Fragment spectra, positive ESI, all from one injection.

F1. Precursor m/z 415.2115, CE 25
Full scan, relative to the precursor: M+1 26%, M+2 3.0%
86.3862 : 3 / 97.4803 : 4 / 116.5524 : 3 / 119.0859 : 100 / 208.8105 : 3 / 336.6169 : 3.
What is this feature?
Composition C24H31O6+; not identified further. A better scan would help confirm this. Confidence 0.94. Retention time: 43 s.
Candidates, with the chance of each: Schizandrin, COc1cc2c(c(OC)c1OC)-c1c(cc(OC)c(OC)c1OC)CC(C)(O)C(C)C2 as [M+H-H2O]+ 0.38; Dimethyldibenzylidene sorbitol, Cc1ccc(C2OC3COC(c4ccc(C)c(C)c4)OC3C(C(O)CO)O2)cc1C as [M+H]+ 0.04; not listed 0.58
Peaks: 119.0859 C9H11+

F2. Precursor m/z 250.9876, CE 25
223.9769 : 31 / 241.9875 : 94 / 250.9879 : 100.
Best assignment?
Likely inorganic or metal-containing ion. A better scan would help confirm this. Confidence 0.78. The spectrum may be mixed. Retention time: 44 s.

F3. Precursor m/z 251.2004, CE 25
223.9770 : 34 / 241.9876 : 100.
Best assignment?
Tentative composition C16H27O2+. A better scan would help confirm this. Some main peaks are unassigned, so the spectrum may be mixed. The spectrum may be mixed. Retention time: 44 s.

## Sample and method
Acquired on: Thermo Q Exactive Orbitrap
Method: positive ion mode
Run type: pooled QC
Sample: sample source: Renal cancer cells (RCC4) Factor Value[Ion; material: Renal cancer cells (RCC4); chromatography: Reversed phase; ACQUITY UPLC CSH C18 (150 x 2.1mm,1.7um)
Data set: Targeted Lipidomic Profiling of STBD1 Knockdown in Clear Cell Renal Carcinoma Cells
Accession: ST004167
